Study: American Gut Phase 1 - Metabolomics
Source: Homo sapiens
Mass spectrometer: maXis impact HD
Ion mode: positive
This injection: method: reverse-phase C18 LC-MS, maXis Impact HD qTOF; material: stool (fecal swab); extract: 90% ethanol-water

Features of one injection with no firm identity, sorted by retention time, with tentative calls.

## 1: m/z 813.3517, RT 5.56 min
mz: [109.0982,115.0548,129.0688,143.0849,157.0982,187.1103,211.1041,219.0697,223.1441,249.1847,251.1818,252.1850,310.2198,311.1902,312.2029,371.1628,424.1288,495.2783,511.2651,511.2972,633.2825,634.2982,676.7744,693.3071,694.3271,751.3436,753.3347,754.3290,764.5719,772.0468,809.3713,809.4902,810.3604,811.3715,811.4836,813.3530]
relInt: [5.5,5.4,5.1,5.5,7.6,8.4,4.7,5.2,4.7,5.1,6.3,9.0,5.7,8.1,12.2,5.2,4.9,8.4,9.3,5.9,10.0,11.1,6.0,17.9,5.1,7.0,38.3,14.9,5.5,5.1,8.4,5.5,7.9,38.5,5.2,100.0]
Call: Small ions: 143.0849 C11H11+, 129.0688 C10H9+, 115.0548 C9H7+.

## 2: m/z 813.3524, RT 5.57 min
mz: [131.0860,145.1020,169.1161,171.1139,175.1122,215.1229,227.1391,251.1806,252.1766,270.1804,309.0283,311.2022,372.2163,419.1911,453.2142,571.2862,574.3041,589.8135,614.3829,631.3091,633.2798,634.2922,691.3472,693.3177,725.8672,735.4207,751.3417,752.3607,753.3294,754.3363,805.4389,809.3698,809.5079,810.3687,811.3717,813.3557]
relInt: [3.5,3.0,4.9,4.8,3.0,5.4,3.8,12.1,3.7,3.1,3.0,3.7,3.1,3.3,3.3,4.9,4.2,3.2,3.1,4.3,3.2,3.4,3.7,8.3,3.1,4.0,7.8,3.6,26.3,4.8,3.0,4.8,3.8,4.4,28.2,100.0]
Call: Losses from the precursor: C2H4O2 to 753.3294. Small ions: 131.0860 C10H11+.

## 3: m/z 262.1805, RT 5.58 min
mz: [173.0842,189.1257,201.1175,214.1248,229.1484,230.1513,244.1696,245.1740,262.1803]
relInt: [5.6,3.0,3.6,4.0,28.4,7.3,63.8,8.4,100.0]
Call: Losses from the precursor: H2O to 244.1696. The ion is C16H24NO2+. This scan alone may not settle the call. Confidence 0.92.

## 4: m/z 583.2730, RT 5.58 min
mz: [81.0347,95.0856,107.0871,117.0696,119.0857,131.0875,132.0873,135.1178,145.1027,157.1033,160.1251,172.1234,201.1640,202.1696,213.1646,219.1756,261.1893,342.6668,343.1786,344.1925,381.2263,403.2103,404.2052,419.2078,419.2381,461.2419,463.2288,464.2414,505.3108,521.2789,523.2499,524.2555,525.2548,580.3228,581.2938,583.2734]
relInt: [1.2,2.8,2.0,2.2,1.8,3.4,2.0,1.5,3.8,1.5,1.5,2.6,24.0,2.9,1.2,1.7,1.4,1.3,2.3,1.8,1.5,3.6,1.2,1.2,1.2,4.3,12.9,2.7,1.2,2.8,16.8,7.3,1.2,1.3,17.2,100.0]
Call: Losses from the precursor: C2H4O2 to 523.2499, C6H12O6 to 403.2103. Ion formula probably C27H44NaO12+. This scan alone may not settle the call. Confidence 0.86.

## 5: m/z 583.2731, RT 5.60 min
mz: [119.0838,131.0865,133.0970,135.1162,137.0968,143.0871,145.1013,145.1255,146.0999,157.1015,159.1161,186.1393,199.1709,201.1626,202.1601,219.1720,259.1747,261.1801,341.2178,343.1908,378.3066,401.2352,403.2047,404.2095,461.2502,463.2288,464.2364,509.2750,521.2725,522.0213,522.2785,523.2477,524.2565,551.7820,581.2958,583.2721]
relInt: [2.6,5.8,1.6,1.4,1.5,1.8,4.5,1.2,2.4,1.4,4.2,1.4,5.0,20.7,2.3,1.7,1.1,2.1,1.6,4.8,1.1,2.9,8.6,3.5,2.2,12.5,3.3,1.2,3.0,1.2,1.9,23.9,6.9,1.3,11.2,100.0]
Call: Assigned ions: 523.2477 C25H40NaO10+, 201.1626 C15H21+, 159.1161 C12H15+, 145.1013 C11H13+. Likely formula C27H44O12 ([M+Na]+, ion C27H44NaO12+). Confidence 0.72.

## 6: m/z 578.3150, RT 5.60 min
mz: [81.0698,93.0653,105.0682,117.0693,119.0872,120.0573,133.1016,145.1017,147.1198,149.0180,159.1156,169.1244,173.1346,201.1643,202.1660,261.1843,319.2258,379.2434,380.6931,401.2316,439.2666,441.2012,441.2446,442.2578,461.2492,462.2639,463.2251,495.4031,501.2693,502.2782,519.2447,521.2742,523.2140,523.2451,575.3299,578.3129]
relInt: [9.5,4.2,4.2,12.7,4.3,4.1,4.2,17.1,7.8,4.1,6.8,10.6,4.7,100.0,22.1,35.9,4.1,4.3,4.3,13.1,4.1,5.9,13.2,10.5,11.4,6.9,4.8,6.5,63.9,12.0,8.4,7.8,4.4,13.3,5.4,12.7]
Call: Peaks explained: 501.2693 C25H41O10+, 261.1843 C17H25O2+, 201.1643 C15H21+, 145.1017 C11H13+. Ion formula probably C27H48NO12+. Confidence 0.67.

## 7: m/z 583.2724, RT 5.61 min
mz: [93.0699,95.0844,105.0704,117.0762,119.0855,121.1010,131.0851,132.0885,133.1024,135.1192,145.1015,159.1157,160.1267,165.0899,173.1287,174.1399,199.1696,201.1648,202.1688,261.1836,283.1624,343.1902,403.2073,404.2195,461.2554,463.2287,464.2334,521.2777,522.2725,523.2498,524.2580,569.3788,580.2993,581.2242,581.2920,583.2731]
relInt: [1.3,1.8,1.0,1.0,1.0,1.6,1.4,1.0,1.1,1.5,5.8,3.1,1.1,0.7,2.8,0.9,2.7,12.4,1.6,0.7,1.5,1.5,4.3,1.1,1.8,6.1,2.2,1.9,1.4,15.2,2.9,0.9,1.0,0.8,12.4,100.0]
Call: Losses from the precursor: C2H4O2 to 523.2498, C6H12O6 to 403.2073. Ion formula probably C27H44NaO12+. This scan alone may not settle the call. Confidence 0.86.

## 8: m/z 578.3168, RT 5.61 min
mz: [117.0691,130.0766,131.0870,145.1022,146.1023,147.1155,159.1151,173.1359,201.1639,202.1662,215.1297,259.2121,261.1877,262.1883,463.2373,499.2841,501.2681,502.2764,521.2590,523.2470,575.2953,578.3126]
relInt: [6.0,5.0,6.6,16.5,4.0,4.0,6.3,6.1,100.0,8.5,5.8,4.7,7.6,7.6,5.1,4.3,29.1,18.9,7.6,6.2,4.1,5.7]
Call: Fragment formulas: 521.2590 C24H41O12+, 501.2681 C25H41O10+, 201.1639 C15H21+, 117.0691 C9H9+. Ion formula probably C27H48NO12+. Confidence 0.67.

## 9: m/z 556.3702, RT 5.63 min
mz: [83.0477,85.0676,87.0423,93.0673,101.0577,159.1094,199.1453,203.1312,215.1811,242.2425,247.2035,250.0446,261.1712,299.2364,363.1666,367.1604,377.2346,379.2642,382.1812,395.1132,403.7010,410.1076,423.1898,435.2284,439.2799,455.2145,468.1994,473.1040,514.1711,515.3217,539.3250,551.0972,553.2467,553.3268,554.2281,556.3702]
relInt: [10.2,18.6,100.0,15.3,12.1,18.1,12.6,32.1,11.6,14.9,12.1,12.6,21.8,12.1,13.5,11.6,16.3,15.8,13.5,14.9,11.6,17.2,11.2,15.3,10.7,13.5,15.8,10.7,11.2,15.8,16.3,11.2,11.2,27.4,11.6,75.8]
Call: The ion is C26H54NO11+. This scan alone may not settle the call.

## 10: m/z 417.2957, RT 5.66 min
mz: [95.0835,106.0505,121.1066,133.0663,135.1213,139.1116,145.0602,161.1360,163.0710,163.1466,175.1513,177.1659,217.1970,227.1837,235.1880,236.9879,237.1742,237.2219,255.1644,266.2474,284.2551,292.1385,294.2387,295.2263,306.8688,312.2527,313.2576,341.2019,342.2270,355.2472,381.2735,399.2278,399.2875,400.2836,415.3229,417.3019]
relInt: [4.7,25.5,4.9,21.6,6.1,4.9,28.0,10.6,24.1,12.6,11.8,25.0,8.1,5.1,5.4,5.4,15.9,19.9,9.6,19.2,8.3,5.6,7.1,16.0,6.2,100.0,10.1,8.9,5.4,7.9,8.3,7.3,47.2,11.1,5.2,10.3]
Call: Fragment formulas: 312.2527 C18H34NO3+, 266.2474 C17H32NO+, 237.2219 C16H29O+, 163.0710 C5H11N2O4+, 145.0602 C5H9N2O3+, 106.0505 C3H8NO3+. Ion formula probably C21H41N2O6+. Confidence 0.83.
Ranked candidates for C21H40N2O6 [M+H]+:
- CCCCCCCCCCCCCC(O)CC(=O)NCC(=O)NC(CO)C(=O)O (in silico): 0.05
- CCCCCCCCCCCCCCC(O)C(=O)NCC(=O)NC(CO)C(=O)O (in silico): 0.03
- CCCCCCCCCCC(O)CC(=O)NC(C(=O)NC(CO)C(=O)O)C(C)C (in silico): 0.03
- other: 0.89

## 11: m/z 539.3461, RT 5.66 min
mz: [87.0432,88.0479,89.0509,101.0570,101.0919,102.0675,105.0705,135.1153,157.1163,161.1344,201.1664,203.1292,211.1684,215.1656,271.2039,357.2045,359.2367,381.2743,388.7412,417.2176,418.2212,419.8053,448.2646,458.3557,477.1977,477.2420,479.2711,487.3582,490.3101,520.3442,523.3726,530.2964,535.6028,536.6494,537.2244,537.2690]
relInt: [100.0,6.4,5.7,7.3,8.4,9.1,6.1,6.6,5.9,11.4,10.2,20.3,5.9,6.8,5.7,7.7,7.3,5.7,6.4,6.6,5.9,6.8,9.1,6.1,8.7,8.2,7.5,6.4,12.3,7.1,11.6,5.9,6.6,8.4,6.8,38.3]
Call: Small ions: 105.0705 C8H9+, 87.0432 C4H7O2+.

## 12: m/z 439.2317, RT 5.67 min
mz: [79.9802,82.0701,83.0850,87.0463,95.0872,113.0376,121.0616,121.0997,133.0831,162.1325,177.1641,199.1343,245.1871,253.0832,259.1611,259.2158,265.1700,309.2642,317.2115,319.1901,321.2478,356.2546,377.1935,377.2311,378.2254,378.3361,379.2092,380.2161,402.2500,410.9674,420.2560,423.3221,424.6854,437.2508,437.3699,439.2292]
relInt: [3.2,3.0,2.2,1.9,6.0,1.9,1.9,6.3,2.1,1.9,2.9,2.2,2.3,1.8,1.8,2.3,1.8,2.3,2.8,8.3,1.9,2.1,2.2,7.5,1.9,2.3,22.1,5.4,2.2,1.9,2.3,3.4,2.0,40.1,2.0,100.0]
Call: Losses from the precursor: C2H4O2 to 379.2092. Ion formula probably C21H36NaO8+. This scan alone may not settle the call.

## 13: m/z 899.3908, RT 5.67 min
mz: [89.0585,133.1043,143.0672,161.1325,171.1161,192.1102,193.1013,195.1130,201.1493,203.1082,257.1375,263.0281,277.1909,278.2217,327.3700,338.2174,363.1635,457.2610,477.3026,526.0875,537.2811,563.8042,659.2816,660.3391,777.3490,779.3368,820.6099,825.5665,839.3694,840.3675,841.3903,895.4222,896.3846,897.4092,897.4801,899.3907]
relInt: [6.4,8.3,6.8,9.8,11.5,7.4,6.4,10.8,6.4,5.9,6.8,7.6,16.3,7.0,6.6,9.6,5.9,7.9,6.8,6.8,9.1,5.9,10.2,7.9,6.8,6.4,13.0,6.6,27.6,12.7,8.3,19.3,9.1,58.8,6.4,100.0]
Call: Losses from the precursor: C2H4O2 to 839.3694. Ion formula probably C41H64NaO20+. This scan alone may not settle the call.

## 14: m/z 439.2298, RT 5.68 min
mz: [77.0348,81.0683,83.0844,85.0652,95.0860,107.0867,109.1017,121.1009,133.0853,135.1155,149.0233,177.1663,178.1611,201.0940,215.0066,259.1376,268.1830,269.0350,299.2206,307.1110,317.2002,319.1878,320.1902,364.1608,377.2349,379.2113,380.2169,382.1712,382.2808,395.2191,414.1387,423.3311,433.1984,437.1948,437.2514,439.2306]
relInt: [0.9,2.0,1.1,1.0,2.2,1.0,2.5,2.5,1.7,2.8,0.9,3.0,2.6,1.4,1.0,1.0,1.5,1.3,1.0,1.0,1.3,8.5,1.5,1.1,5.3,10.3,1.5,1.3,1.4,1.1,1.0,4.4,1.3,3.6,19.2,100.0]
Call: Ion formula probably C21H36NaO8+. This scan alone may not settle the call.

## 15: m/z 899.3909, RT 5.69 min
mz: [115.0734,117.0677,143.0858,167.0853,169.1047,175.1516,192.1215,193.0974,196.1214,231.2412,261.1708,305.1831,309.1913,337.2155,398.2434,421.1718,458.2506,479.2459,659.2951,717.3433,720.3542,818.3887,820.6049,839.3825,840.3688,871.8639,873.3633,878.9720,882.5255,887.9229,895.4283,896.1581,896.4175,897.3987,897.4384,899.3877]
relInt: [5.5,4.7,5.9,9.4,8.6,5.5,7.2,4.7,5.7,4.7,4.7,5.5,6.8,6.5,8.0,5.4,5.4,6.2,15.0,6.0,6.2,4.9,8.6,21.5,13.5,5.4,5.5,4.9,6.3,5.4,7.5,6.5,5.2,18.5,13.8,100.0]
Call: Ion formula probably C41H64NaO20+. This scan alone may not settle the call.
